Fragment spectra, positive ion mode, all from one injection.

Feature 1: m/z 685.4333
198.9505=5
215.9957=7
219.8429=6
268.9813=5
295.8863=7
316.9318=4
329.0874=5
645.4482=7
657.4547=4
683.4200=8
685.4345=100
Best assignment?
Tentative composition C42H63NaO4P+. A better scan would help confirm this. Eluted at 9.6 min.

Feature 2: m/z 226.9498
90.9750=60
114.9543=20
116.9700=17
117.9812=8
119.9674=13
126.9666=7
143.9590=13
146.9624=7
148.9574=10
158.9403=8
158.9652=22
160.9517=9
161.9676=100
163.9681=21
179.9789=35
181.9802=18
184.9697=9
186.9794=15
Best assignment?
Tentative composition C5H7O4S3+. A better scan would help confirm this. Much of the strong signal is not assigned to this ion. Eluted at 9.9 min.

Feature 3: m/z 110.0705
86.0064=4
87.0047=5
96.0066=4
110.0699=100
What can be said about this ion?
The ion is C5H8N3+. A better scan would help confirm this. Eluted at 10.0 min.

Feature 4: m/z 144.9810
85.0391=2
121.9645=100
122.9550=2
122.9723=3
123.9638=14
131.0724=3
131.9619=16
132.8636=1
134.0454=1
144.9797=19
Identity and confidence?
Reads as inorganic or metal-containing ion. Eluted at 10.0 min.

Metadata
Acquired on: maXis
Study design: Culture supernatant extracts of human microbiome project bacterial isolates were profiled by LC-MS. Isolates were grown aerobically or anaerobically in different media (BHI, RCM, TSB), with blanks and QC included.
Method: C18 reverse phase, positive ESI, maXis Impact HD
Run type: blank
Data set: HMP cultures full set
MassIVE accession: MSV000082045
